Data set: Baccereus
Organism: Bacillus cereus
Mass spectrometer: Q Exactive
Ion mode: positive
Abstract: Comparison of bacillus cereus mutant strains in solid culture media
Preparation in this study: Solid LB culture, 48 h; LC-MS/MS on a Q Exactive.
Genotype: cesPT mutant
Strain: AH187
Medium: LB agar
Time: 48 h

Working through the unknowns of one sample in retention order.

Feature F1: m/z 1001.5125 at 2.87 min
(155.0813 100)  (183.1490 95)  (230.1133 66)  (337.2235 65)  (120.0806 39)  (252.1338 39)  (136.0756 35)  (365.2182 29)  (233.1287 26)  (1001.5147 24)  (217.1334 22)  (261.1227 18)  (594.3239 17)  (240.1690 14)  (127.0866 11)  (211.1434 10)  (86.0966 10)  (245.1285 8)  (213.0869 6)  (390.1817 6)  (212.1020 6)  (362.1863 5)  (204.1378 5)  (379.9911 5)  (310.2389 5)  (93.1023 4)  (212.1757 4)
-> Tentatively CCC(C)C(NC(=O)C1CCCN1C(=O)CNC(=O)C1CCCN1C(=O)C(Cc1ccccc1)NC(=O)C1CCCN1C(=O)C(N)Cc1ccc(O)cc1)C(=O)N1CCCC1C(=O)NC(CC(N)=O)C(=O)O or a related isomer (C50H68N10O12, [M+H]+).
Peak assignments: 86.0966 C5H12N+; 120.0806 C8H10N+; 127.0866 C6H11N2O+; 136.0756 C8H10NO+; 155.0813 C7H11N2O2+; 183.1490 C10H19N2O+; 204.1378 C13H18NO+; 211.1434 C11H19N2O2+; 212.1020 C9H14N3O3+; 212.1757 C11H22N3O+; 217.1334 C13H17N2O+; 233.1287 C13H17N2O2+; 240.1690 C10H20N6O+•; 245.1285 C14H17N2O2+; 252.1338 C12H18N3O3+; 261.1227 C14H17N2O3+; 310.2389 C18H32NO3+; 337.2235 C17H29N4O3+; 1001.5147 C50H69N10O12+ (precursor)
Chance of each structure for C50H68N10O12 [M+H]+: CCC(C)C(NC(=O)C1CCCN1C(=O)CNC(=O)C1CCCN1C(=O)C(Cc1ccccc1)NC(=O)C1CCCN1C(=O)C(N)Cc1ccc(O)cc1)C(=O)N1CCCC1C(=O)NC(CC(N)=O)C(=O)O: 39%; not listed: 61%

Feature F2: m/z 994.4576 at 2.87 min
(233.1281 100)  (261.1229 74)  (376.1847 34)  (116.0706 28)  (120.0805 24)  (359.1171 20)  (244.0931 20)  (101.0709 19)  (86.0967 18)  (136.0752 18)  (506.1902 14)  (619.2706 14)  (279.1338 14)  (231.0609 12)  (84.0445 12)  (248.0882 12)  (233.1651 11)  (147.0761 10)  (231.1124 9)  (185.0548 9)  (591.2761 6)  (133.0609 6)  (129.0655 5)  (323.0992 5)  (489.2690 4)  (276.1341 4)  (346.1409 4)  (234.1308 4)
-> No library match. Formula: undetermined. Fragments with one fitting formula: 147.0761 C5H11N2O3+, 120.0805 C8H10N+, 116.0706 C5H10NO2+, 101.0709 C4H9N2O+, 86.0967 C5H12N+, 84.0445 C4H6NO+. Possible markers: 120.0805 (phenylalanine immonium), 86.0967 (leucine or isoleucine immonium).

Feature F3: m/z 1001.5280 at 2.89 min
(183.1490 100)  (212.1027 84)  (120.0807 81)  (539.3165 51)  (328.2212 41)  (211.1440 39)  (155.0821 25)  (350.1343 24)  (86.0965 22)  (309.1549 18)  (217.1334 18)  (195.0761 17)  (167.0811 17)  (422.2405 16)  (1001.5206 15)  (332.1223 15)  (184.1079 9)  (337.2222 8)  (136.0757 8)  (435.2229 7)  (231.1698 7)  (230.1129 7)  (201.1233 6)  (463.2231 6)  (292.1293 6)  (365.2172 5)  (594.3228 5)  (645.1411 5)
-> Tentative composition C47H73N10O14+. This spectrum alone may not be enough to confirm it.
Peak assignments: 86.0965 C5H12N+; 120.0807 C8H10N+; 136.0757 C8H10NO+; 155.0821 C7H11N2O2+; 167.0811 C8H11N2O2+; 183.1490 C10H19N2O+; 184.1079 C8H14N3O2+; 195.0761 C9H11N2O3+; 201.1233 C9H17N2O3+; 211.1440 C11H19N2O2+; 212.1027 C9H14N3O3+; 217.1334 C13H17N2O+; 230.1129 C9H16N3O4+; 231.1698 C11H23N2O3+; 645.1411 C26H25N6O14+; 1001.5206 C47H73N10O14+ (precursor)
Chance of each structure for C47H72N10O14 [M+H]+: CC(C)CC(NC(=O)C(NC(=O)C1CCCN1C(=O)C(CCC(=O)O)NC(=O)C(CCC(N)=O)NC(=O)C(N)Cc1ccc(O)cc1)C(C)C)C(=O)NCC(=O)N1CCCC1C(=O)NC(C(=O)O)C(C)C: 23%; not listed: 77%

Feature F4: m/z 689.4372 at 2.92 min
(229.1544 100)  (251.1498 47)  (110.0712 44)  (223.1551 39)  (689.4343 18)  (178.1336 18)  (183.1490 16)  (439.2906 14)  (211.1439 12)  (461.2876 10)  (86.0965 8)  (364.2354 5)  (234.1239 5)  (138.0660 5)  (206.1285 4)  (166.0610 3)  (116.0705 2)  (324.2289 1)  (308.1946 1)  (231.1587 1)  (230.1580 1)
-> Tentatively CC(C)CC(NC(=O)C1CCCN1C(=O)C(CC(C)C)NC(=O)C1CCCN1C(=O)C(CC(C)C)NC(=O)C(N)Cc1cnc[nH]1)C(=O)O or a related isomer (C34H56N8O7, [M+H]+).
Peak assignments: 86.0965 C5H12N+; 110.0712 C5H8N3+; 138.0660 C6H8N3O+; 178.1336 C10H16N3+; 183.1490 C10H19N2O+; 206.1285 C11H16N3O+; 211.1439 C11H19N2O2+; 223.1551 C11H19N4O+; 229.1544 C11H21N2O3+; 234.1239 C12H16N3O2+; 689.4343 C34H57N8O7+ (precursor)
Chance of each structure for C34H56N8O7 [M+H]+: CC(C)CC(NC(=O)C1CCCN1C(=O)C(CC(C)C)NC(=O)C1CCCN1C(=O)C(CC(C)C)NC(=O)C(N)Cc1cnc[nH]1)C(=O)O: 31%; CC(C)CC(N)C(=O)NC(Cc1cnc[nH]1)C(=O)NC(CC(C)C)C(=O)N1CCCC1C(=O)NC(CC(C)C)C(=O)N1CCCC1C(=O)O: 4%; not listed: 65%

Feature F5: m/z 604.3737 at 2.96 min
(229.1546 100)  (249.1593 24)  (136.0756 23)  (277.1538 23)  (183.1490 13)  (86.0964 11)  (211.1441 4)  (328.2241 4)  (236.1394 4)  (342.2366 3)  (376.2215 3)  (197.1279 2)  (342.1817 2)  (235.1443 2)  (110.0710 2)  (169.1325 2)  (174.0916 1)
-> Ion C31H50N5O7+, likely [M+H]+ of C31H49N5O7; structure open.
Peak assignments: 86.0964 C5H12N+; 136.0756 C8H10NO+; 183.1490 C10H19N2O+; 229.1546 C11H21N2O3+; 249.1593 C14H21N2O2+; 277.1538 C15H21N2O3+

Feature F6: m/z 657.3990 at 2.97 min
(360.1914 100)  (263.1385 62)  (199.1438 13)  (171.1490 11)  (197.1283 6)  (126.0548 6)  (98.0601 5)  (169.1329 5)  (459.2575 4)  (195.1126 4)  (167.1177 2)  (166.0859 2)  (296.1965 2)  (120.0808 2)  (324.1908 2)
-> [M+H]+ of C34H52N6O7; probably CC(C)C(N)C(=O)NC(C(=O)NC(C(=O)N1CCCC1C(=O)N1CCCC1C(=O)NC(Cc1ccccc1)C(=O)O)C(C)C)C(C)C or a near isomer. Likely class: Polypeptides.
Peak assignments: 98.0601 C5H8NO+; 126.0548 C6H8NO2+; 169.1329 C9H17N2O+; 171.1490 C9H19N2O+; 195.1126 C10H15N2O2+; 197.1283 C10H17N2O2+; 199.1438 C10H19N2O2+; 263.1385 C14H19N2O3+; 360.1914 C19H26N3O4+
Chance of each structure for C34H52N6O7 [M+H]+: CC(C)C(N)C(=O)NC(C(=O)NC(C(=O)N1CCCC1C(=O)N1CCCC1C(=O)NC(Cc1ccccc1)C(=O)O)C(C)C)C(C)C: 72%; not listed: 28%

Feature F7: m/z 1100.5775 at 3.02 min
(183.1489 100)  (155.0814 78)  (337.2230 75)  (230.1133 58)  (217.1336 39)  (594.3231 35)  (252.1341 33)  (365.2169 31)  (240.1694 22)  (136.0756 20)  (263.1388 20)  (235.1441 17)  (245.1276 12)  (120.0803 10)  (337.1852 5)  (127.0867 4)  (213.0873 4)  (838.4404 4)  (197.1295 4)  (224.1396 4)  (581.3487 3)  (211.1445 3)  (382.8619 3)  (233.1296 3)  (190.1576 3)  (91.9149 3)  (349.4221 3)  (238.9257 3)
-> Tentatively CCC(C)C(NC(=O)C1CCCN1C(=O)CNC(=O)C1CCCN1C(=O)C(Cc1ccccc1)NC(=O)C1CCCN1C(=O)C(Cc1ccc(O)cc1)NC(=O)C(N)C(C)C)C(=O)N1CCCC1C(=O)NC(CC(N)=O)C(=O)O or a related isomer (C55H77N11O13, [M+H]+). Likely class: Carboxylic acids and derivatives.
Peak assignments: 120.0803 C8H10N+; 127.0867 C6H11N2O+; 136.0756 C8H10NO+; 155.0814 C7H11N2O2+; 183.1489 C10H19N2O+; 217.1336 C13H17N2O+; 235.1441 C13H19N2O2+; 240.1694 C12H22N3O2+; 245.1276 C14H17N2O2+; 252.1341 C12H18N3O3+; 263.1388 C14H19N2O3+
Chance of each structure for C55H77N11O13 [M+H]+: CCC(C)C(NC(=O)C1CCCN1C(=O)CNC(=O)C1CCCN1C(=O)C(Cc1ccccc1)NC(=O)C1CCCN1C(=O)C(Cc1ccc(O)cc1)NC(=O)C(N)C(C)C)C(=O)N1CCCC1C(=O)NC(CC(N)=O)C(=O)O: 20%; not listed: 80%

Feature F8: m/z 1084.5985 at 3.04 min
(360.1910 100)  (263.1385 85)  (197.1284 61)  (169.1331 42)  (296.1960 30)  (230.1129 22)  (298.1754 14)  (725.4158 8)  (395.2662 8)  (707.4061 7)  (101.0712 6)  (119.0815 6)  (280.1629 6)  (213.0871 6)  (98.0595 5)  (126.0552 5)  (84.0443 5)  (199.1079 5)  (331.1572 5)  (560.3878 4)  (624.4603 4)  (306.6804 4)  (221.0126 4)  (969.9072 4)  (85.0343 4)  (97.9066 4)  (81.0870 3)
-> Tentatively CC(C)C(NC(=O)C(NC(=O)C1CCCN1C(=O)C(NC(=O)C(CCC(N)=O)NC(=O)C(N)C(C)O)C(C)O)C(C)C)C(=O)NC(C(=O)N1CCCC1C(=O)N1CCCC1C(=O)NC(Cc1ccccc1)C(=O)O)C(C)C or a related isomer (C52H81N11O14, [M+H]+). Likely class: Carboxylic acids and derivatives.
Peak assignments: 84.0443 C4H6NO+; 98.0595 C5H8NO+; 101.0712 C4H9N2O+; 119.0815 C4H11N2O2+; 126.0552 C6H8NO2+; 169.1331 C9H17N2O+; 197.1284 C10H17N2O2+; 199.1079 C9H15N2O3+; 230.1129 C9H16N3O4+; 263.1385 C14H19N2O3+; 280.1629 C10H18N9O+; 296.1960 C15H26N3O3+; 298.1754 C14H24N3O4+
Chance of each structure for C52H81N11O14 [M+H]+: CC(C)C(NC(=O)C(NC(=O)C1CCCN1C(=O)C(NC(=O)C(CCC(N)=O)NC(=O)C(N)C(C)O)C(C)O)C(C)C)C(=O)NC(C(=O)N1CCCC1C(=O)N1CCCC1C(=O)NC(Cc1ccccc1)C(=O)O)C(C)C: 35%; not listed: 65%

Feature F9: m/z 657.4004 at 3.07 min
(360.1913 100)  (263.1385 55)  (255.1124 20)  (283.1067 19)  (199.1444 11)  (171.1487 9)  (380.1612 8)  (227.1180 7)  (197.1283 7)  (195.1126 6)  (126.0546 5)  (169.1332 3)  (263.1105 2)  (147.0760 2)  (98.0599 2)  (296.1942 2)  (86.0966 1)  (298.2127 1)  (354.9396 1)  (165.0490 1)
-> Tentatively CC(C)C(N)C(=O)NC(C(=O)NC(C(=O)N1CCCC1C(=O)N1CCCC1C(=O)NC(Cc1ccccc1)C(=O)O)C(C)C)C(C)C or a related isomer (C34H52N6O7, [M+H]+). This scan alone may not settle the call.
Peak assignments: 126.0546 C6H8NO2+; 171.1487 C9H19N2O+; 195.1126 C10H15N2O2+; 197.1283 C10H17N2O2+; 199.1444 C10H19N2O2+; 227.1180 C14H15N2O+; 255.1124 C15H15N2O2+; 263.1385 C14H19N2O3+; 283.1067 C16H15N2O3+; 360.1913 C19H26N3O4+
Chance of each structure for C34H52N6O7 [M+H]+: CC(C)C(N)C(=O)NC(C(=O)NC(C(=O)N1CCCC1C(=O)N1CCCC1C(=O)NC(Cc1ccccc1)C(=O)O)C(C)C)C(C)C: 54%; not listed: 46%

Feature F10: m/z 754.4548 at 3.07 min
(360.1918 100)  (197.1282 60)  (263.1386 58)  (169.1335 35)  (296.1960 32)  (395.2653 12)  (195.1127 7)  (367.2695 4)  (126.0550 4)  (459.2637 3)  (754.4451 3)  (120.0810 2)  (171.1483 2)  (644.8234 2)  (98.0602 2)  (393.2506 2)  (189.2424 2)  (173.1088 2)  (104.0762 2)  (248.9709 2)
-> Tentative composition C39H60N7O8+.
Peak assignments: 169.1335 C9H17N2O+; 195.1127 C10H15N2O2+; 197.1282 C10H17N2O2+; 263.1386 C14H19N2O3+; 296.1960 C15H26N3O3+; 754.4451 C39H60N7O8+ (precursor)
Chance of each structure for C39H59N7O8 [M+H]+: CC(C)C(NC(=O)C1CCCN1)C(=O)NC(C(=O)NC(C(=O)N1CCCC1C(=O)N1CCCC1C(=O)NC(Cc1ccccc1)C(=O)O)C(C)C)C(C)C (in silico): 7%; CC(C)C(N)C(=O)N1CCCC1C(=O)NC(C(=O)NC(C(=O)N1CCCC1C(=O)N1CCCC1C(=O)NC(Cc1ccccc1)C(=O)O)C(C)C)C(C)C (in silico): 3%; not listed: 90%

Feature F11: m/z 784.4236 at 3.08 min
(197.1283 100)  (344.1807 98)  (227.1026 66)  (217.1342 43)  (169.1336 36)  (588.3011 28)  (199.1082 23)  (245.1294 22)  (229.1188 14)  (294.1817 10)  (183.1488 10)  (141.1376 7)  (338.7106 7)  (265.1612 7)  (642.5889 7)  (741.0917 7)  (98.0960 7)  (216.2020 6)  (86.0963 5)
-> Tentative composition C39H58N7O10+.
Peak assignments: 86.0963 C5H12N+; 98.0960 C6H12N+; 141.1376 C8H17N2+; 169.1336 C9H17N2O+; 183.1488 C10H19N2O+; 197.1283 C10H17N2O2+; 199.1082 C9H15N2O3+; 217.1342 C13H17N2O+; 245.1294 C14H17N2O2+; 265.1612 C8H21N6O4+; 294.1817 C15H24N3O3+

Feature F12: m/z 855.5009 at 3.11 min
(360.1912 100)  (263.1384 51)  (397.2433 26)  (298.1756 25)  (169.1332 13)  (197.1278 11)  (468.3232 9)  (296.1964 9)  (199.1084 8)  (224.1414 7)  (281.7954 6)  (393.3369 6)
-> Tentatively CC(C)C(NC(=O)C(NC(=O)C1CCCN1C(=O)C(N)C(C)O)C(C)C)C(=O)NC(C(=O)N1CCCC1C(=O)N1CCCC1C(=O)NC(Cc1ccccc1)C(=O)O)C(C)C or a related isomer (C43H66N8O10, [M+H]+). Likely class: Polypeptides.
Peak assignments: 169.1332 C9H17N2O+; 197.1278 C10H17N2O2+; 199.1084 C9H15N2O3+; 263.1384 C14H19N2O3+; 296.1964 C15H26N3O3+; 393.3369 C25H45O3+
Chance of each structure for C43H66N8O10 [M+H]+: CC(C)C(NC(=O)C(NC(=O)C1CCCN1C(=O)C(N)C(C)O)C(C)C)C(=O)NC(C(=O)N1CCCC1C(=O)N1CCCC1C(=O)NC(Cc1ccccc1)C(=O)O)C(C)C: 61%; not listed: 39%

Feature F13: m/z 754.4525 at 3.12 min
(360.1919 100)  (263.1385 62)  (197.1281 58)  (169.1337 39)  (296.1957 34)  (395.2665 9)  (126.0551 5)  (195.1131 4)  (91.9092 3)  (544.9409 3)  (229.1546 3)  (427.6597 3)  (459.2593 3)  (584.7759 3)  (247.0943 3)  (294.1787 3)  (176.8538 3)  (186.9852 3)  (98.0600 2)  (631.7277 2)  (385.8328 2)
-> Ion C39H60N7O8+, likely [M+H]+ of C39H59N7O8; structure open. Likely class: Polypeptides.
Peak assignments: 126.0551 C6H8NO2+; 169.1337 C9H17N2O+; 197.1281 C10H17N2O2+; 263.1385 C14H19N2O3+; 296.1957 C15H26N3O3+
Chance of each structure for C39H59N7O8 [M+H]+: CC(C)C(N)C(=O)N1CCCC1C(=O)NC(C(=O)NC(C(=O)N1CCCC1C(=O)N1CCCC1C(=O)NC(Cc1ccccc1)C(=O)O)C(C)C)C(C)C (in silico): 12%; not listed: 88%

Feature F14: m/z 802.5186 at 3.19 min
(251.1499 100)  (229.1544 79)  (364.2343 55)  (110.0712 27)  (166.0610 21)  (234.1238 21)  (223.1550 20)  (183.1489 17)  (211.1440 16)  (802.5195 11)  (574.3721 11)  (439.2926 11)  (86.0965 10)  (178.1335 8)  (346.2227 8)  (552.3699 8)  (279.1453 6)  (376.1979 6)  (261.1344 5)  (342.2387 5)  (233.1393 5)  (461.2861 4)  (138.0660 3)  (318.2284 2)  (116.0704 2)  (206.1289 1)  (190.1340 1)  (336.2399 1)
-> Tentatively CC(C)CC(N)C(=O)NC(Cc1cnc[nH]1)C(=O)NC(CC(C)C)C(=O)N1CCCC1C(=O)NC(CC(C)C)C(=O)N1CCCC1C(=O)NC(CC(C)C)C(=O)O or a related isomer (C40H67N9O8, [M+H]+). Likely class: Polypeptides.
Peak assignments: 86.0965 C5H12N+; 110.0712 C5H8N3+; 166.0610 C7H8N3O2+; 178.1335 C10H16N3+; 183.1489 C10H19N2O+; 211.1440 C11H19N2O2+; 223.1550 C11H19N4O+; 229.1544 C11H21N2O3+; 233.1393 C12H17N4O+; 234.1238 C12H16N3O2+; 261.1344 C13H17N4O2+; 279.1453 C13H19N4O3+; 802.5195 C40H68N9O8+ (precursor)
Chance of each structure for C40H67N9O8 [M+H]+: CC(C)CC(N)C(=O)NC(Cc1cnc[nH]1)C(=O)NC(CC(C)C)C(=O)N1CCCC1C(=O)NC(CC(C)C)C(=O)N1CCCC1C(=O)NC(CC(C)C)C(=O)O: 58%; not listed: 42%

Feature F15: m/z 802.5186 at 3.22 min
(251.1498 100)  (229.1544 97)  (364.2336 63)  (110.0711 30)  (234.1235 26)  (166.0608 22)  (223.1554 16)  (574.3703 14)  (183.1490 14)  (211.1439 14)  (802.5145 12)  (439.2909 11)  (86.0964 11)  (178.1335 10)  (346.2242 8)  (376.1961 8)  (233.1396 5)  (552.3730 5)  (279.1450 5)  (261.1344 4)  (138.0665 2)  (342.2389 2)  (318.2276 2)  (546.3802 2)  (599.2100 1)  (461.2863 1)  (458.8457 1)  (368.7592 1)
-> Tentatively CC(C)CC(N)C(=O)NC(Cc1cnc[nH]1)C(=O)NC(CC(C)C)C(=O)N1CCCC1C(=O)NC(CC(C)C)C(=O)N1CCCC1C(=O)NC(CC(C)C)C(=O)O or a related isomer (C40H67N9O8, [M+H]+). Likely class: Polypeptides.
Peak assignments: 86.0964 C5H12N+; 110.0711 C5H8N3+; 166.0608 C7H8N3O2+; 178.1335 C10H16N3+; 183.1490 C10H19N2O+; 211.1439 C11H19N2O2+; 223.1554 C11H19N4O+; 229.1544 C11H21N2O3+; 233.1396 C12H17N4O+; 234.1235 C12H16N3O2+; 261.1344 C13H17N4O2+; 346.2242 C18H28N5O2+; 802.5145 C40H68N9O8+ (precursor)
Chance of each structure for C40H67N9O8 [M+H]+: CC(C)CC(N)C(=O)NC(Cc1cnc[nH]1)C(=O)NC(CC(C)C)C(=O)N1CCCC1C(=O)NC(CC(C)C)C(=O)N1CCCC1C(=O)NC(CC(C)C)C(=O)O: 58%; not listed: 42%
